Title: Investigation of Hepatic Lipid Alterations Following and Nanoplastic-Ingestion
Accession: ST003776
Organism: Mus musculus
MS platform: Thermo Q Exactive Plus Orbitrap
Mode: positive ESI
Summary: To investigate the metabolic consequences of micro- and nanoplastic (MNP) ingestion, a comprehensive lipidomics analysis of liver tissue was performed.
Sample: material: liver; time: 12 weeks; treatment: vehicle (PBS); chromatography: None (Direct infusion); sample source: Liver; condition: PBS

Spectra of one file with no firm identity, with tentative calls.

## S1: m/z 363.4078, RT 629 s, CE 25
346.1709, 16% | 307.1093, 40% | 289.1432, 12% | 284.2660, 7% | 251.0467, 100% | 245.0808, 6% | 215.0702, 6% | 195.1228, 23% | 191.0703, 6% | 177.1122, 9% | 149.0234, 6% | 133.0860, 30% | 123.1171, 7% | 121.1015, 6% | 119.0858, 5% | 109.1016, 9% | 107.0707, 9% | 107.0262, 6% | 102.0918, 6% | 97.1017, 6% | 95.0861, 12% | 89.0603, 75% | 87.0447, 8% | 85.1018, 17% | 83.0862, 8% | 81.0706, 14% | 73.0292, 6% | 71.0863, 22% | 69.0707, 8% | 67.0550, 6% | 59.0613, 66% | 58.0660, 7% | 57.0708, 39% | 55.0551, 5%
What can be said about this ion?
Low-mass fragments fit 109.1016 C8H13+, 107.0707 C4H11O3+, 102.0918 C5H12NO+, 97.1017 C7H13+, 95.0861 C7H11+, 89.0603 C4H9O2+, 87.0447 C4H7O2+, 85.1018 C6H13+, 83.0862 C6H11+, 81.0706 C6H9+, 73.0292 C3H5O2+, 71.0863 C5H11+, 69.0707 C5H9+, 67.0550 C5H7+, 59.0613 C2H7N2+, 58.0660 C3H8N+.

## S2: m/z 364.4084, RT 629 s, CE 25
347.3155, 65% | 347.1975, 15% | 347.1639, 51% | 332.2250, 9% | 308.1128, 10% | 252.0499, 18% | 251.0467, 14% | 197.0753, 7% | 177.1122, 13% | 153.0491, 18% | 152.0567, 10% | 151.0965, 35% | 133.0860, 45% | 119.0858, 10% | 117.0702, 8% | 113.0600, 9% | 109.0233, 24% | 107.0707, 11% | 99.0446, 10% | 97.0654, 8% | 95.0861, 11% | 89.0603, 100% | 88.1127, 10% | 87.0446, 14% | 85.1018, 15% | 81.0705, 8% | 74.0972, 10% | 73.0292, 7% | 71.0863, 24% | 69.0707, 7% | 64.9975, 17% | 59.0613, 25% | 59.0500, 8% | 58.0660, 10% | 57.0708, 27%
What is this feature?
Low-mass fragments fit 107.0707 C4H11O3+, 99.0446 C5H7O2+, 97.0654 C6H9O+, 95.0861 C7H11+, 89.0603 C4H9O2+, 88.1127 C5H14N+, 87.0446 C4H7O2+, 85.1018 C6H13+, 81.0705 C6H9+, 74.0972 C4H12N+, 73.0292 C3H5O2+, 71.0863 C5H11+, 69.0707 C5H9+, 58.0660 C3H8N+.

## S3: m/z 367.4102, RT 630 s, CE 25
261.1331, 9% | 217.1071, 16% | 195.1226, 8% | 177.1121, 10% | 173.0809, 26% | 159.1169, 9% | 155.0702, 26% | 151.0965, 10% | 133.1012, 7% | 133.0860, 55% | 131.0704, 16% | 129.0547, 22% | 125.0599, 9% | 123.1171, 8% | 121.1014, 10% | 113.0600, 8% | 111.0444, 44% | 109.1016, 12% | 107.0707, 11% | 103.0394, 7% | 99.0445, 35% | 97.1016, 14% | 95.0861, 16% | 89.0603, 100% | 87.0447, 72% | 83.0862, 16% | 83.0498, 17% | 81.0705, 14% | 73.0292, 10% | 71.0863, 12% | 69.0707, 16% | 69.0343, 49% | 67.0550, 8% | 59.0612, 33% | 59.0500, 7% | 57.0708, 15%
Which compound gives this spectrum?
Low-mass fragments fit 111.0444 C6H7O2+, 109.1016 C8H13+, 107.0707 C4H11O3+, 103.0394 C4H7O3+, 99.0445 C5H7O2+, 97.1016 C7H13+, 95.0861 C7H11+, 89.0603 C4H9O2+, 87.0447 C4H7O2+, 83.0862 C6H11+, 83.0498 C5H7O+, 81.0705 C6H9+, 73.0292 C3H5O2+, 71.0863 C5H11+, 69.0707 C5H9+, 69.0343 C4H5O+, 67.0550 C5H7+, 59.0612 C2H7N2+, 59.0500 C3H7O+.

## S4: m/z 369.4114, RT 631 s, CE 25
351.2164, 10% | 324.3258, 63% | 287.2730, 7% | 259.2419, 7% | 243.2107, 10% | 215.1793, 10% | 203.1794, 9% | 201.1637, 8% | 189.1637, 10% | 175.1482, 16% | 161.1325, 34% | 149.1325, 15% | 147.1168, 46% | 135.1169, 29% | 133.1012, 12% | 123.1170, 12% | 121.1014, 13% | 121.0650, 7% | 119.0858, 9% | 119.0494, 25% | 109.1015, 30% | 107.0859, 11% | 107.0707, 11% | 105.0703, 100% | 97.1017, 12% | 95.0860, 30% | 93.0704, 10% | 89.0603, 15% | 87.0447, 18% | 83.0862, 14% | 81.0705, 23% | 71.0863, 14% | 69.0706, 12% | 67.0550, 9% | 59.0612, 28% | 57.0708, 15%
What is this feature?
Low-mass fragments fit 109.1015 C8H13+, 107.0859 C8H11+, 107.0707 C4H11O3+, 105.0703 C8H9+, 97.1017 C7H13+, 95.0860 C7H11+, 93.0704 C7H9+, 89.0603 C4H9O2+, 87.0447 C4H7O2+, 83.0862 C6H11+, 81.0705 C6H9+, 71.0863 C5H11+, 69.0706 C5H9+, 67.0550 C5H7+, 59.0612 C2H7N2+.

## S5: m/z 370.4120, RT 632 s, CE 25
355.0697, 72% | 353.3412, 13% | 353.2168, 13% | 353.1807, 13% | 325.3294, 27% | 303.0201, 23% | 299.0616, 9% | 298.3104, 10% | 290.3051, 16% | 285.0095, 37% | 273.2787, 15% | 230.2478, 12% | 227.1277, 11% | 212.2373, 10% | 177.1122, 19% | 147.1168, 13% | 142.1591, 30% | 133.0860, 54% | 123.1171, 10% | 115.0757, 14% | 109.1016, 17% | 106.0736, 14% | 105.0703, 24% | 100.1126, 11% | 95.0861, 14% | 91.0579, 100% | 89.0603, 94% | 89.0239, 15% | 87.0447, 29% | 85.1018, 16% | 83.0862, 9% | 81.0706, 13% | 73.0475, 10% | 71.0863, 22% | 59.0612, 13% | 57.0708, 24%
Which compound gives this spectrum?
Low-mass fragments fit 115.0757 C6H11O2+, 109.1016 C8H13+, 105.0703 C8H9+, 100.1126 C6H14N+, 95.0861 C7H11+, 89.0603 C4H9O2+, 89.0239 C3H5O3+, 87.0447 C4H7O2+, 85.1018 C6H13+, 83.0862 C6H11+, 81.0706 C6H9+, 71.0863 C5H11+, 59.0612 C2H7N2+.

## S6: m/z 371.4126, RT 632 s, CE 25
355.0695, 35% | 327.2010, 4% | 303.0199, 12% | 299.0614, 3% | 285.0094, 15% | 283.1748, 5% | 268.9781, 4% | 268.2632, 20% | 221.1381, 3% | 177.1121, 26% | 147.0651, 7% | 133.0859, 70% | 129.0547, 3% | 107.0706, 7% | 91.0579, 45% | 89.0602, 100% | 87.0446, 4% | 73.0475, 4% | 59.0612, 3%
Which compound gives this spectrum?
Low-mass fragments fit 107.0706 C4H11O3+, 89.0602 C4H9O2+.

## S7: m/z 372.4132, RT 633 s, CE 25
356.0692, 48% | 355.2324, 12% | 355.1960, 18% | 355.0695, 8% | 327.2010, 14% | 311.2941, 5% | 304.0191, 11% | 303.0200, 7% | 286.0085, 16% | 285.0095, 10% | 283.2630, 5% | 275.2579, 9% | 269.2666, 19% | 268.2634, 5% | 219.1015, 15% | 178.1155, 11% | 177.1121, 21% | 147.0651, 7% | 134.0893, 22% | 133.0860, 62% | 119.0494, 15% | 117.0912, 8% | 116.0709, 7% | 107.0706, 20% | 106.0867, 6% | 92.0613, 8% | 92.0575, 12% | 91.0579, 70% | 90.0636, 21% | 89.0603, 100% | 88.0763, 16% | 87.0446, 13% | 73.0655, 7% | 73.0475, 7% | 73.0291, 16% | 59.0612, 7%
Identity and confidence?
Low-mass fragments fit 107.0706 C4H11O3+, 106.0867 C4H12NO2+, 89.0603 C4H9O2+, 88.0763 C4H10NO+, 87.0446 C4H7O2+, 73.0655 C4H9O+, 73.0291 C3H5O2+, 59.0612 C2H7N2+.

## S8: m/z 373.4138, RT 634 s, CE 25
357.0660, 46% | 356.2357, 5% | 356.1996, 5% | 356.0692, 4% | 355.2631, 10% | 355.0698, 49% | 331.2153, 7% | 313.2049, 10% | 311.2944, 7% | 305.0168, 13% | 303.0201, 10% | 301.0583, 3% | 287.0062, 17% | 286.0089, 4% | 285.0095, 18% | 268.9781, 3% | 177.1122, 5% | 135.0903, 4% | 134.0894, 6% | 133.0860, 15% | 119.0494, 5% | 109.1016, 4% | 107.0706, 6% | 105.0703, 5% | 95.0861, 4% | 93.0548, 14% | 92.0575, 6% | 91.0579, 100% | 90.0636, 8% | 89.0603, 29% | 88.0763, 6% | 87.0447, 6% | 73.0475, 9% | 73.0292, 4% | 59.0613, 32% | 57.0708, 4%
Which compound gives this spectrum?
Low-mass fragments fit 107.0706 C4H11O3+, 89.0603 C4H9O2+, 88.0763 C4H10NO+, 87.0447 C4H7O2+, 59.0613 C2H7N2+.

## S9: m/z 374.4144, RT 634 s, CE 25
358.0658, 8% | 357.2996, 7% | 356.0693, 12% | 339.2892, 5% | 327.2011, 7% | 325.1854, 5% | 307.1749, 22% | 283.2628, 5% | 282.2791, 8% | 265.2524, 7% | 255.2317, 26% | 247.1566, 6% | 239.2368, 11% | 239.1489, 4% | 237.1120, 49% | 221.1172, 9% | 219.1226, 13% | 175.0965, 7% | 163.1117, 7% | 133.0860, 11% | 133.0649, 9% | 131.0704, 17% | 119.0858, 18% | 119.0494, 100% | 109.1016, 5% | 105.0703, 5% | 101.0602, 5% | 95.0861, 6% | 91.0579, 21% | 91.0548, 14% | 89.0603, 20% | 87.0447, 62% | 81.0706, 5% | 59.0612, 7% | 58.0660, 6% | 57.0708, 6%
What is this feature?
Low-mass fragments fit 109.1016 C8H13+, 95.0861 C7H11+, 91.0548 C7H7+, 89.0603 C4H9O2+, 87.0447 C4H7O2+, 59.0612 C2H7N2+, 58.0660 C3H8N+.

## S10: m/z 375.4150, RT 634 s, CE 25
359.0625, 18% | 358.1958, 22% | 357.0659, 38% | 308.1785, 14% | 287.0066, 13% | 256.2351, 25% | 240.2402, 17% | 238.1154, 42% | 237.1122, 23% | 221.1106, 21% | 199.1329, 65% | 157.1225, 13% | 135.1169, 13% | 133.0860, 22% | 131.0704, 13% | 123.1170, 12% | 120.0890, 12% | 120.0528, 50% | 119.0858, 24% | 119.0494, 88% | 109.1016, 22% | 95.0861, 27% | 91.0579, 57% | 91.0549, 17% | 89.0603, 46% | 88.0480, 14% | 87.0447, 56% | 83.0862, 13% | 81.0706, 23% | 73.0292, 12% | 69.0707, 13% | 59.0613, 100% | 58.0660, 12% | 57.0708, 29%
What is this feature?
Low-mass fragments fit 109.1016 C8H13+, 95.0861 C7H11+, 91.0549 C7H7+, 89.0603 C4H9O2+, 87.0447 C4H7O2+, 83.0862 C6H11+, 81.0706 C6H9+, 73.0292 C3H5O2+, 69.0707 C5H9+, 59.0613 C2H7N2+.

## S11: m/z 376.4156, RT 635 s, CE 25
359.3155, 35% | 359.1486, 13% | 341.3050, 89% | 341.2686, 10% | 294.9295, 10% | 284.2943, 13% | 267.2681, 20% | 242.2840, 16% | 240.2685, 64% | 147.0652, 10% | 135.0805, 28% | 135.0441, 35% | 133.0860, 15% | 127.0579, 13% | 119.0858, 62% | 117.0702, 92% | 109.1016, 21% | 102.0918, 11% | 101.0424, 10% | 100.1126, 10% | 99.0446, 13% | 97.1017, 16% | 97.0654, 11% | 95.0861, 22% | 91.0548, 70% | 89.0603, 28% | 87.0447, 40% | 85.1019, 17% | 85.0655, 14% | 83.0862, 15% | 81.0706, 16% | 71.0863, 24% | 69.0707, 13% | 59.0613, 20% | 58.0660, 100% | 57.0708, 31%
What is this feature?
Low-mass fragments fit 109.1016 C8H13+, 102.0918 C5H12NO+, 100.1126 C6H14N+, 99.0446 C5H7O2+, 97.1017 C7H13+, 97.0654 C6H9O+, 95.0861 C7H11+, 91.0548 C7H7+, 89.0603 C4H9O2+, 87.0447 C4H7O2+, 85.1019 C6H13+, 85.0655 C5H9O+, 83.0862 C6H11+, 81.0706 C6H9+, 71.0863 C5H11+, 69.0707 C5H9+.

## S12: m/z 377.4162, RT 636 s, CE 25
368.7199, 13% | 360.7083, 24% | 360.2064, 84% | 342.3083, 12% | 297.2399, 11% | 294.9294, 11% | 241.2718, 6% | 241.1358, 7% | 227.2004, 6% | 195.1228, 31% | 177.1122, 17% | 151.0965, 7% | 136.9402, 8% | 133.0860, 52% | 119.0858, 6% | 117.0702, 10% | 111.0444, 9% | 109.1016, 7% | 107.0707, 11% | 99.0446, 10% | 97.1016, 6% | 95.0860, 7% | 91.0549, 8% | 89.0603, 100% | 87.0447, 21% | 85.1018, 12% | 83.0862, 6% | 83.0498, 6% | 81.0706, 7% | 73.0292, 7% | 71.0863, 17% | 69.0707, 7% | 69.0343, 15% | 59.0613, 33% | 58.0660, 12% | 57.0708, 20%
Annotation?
Low-mass fragments fit 111.0444 C6H7O2+, 109.1016 C8H13+, 107.0707 C4H11O3+, 99.0446 C5H7O2+, 97.1016 C7H13+, 95.0860 C7H11+, 91.0549 C7H7+, 89.0603 C4H9O2+, 87.0447 C4H7O2+, 85.1018 C6H13+, 83.0862 C6H11+, 83.0498 C5H7O+, 81.0706 C6H9+, 73.0292 C3H5O2+, 71.0863 C5H11+, 69.0707 C5H9+, 69.0343 C4H5O+, 59.0613 C2H7N2+.

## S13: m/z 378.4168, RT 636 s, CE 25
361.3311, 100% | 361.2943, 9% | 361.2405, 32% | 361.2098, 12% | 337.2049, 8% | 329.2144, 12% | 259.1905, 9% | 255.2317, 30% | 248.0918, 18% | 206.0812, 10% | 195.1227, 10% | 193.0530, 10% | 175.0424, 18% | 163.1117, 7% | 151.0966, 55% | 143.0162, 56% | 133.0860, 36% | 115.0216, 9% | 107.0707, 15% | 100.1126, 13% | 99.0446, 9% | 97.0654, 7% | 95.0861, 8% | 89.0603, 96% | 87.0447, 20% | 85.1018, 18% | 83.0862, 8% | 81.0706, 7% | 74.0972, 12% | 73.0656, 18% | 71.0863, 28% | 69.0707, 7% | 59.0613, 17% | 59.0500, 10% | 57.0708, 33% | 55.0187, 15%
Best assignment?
Low-mass fragments fit 107.0707 C4H11O3+, 100.1126 C6H14N+, 99.0446 C5H7O2+, 97.0654 C6H9O+, 95.0861 C7H11+, 89.0603 C4H9O2+, 87.0447 C4H7O2+, 85.1018 C6H13+, 83.0862 C6H11+, 81.0706 C6H9+, 74.0972 C4H12N+, 73.0656 C4H9O+, 71.0863 C5H11+, 69.0707 C5H9+, 59.0613 C2H7N2+, 59.0500 C3H7O+.

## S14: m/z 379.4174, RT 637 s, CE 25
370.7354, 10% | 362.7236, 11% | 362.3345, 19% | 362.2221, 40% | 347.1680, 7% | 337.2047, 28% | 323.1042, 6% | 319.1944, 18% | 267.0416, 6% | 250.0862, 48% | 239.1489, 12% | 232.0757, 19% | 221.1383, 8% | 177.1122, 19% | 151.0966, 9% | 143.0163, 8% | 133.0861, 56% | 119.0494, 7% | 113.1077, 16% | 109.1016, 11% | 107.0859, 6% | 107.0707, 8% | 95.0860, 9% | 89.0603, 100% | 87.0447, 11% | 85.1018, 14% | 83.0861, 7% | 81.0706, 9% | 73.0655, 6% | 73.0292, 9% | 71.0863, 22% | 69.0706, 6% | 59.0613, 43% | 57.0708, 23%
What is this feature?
Low-mass fragments fit 113.1077 C6H13N2+, 109.1016 C8H13+, 107.0859 C8H11+, 107.0707 C4H11O3+, 95.0860 C7H11+, 89.0603 C4H9O2+, 87.0447 C4H7O2+, 85.1018 C6H13+, 83.0861 C6H11+, 81.0706 C6H9+, 73.0655 C4H9O+, 73.0292 C3H5O2+, 71.0863 C5H11+, 69.0706 C5H9+.

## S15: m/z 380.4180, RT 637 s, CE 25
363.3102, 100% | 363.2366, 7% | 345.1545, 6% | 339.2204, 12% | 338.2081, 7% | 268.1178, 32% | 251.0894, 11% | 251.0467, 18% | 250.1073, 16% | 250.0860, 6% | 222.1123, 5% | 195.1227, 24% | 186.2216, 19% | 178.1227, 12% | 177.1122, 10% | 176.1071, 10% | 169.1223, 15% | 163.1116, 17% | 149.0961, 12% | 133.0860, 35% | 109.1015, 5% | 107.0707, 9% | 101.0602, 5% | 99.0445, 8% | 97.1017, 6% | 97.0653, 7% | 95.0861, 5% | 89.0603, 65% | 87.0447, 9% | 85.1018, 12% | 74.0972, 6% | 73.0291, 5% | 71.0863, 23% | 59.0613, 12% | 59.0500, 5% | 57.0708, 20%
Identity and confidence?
Low-mass fragments fit 107.0707 C4H11O3+, 101.0602 C5H9O2+, 99.0445 C5H7O2+, 97.1017 C7H13+, 97.0653 C6H9O+, 95.0861 C7H11+, 89.0603 C4H9O2+, 87.0447 C4H7O2+, 85.1018 C6H13+, 74.0972 C4H12N+, 73.0291 C3H5O2+, 71.0863 C5H11+, 59.0613 C2H7N2+.

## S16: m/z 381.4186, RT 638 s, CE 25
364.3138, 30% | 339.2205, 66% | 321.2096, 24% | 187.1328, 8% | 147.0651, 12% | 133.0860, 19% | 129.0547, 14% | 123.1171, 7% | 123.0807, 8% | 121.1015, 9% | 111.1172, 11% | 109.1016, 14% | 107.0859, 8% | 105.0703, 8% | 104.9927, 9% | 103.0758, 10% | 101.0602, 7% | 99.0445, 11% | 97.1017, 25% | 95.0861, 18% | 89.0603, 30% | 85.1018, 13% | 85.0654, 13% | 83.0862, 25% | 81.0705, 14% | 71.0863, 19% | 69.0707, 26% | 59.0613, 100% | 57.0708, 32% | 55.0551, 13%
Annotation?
Low-mass fragments fit 111.1172 C8H15+, 109.1016 C8H13+, 107.0859 C8H11+, 105.0703 C8H9+, 103.0758 C5H11O2+, 101.0602 C5H9O2+, 99.0445 C5H7O2+, 97.1017 C7H13+, 95.0861 C7H11+, 89.0603 C4H9O2+, 85.1018 C6H13+, 85.0654 C5H9O+, 83.0862 C6H11+, 81.0705 C6H9+, 71.0863 C5H11+, 69.0707 C5H9+, 59.0613 C2H7N2+.
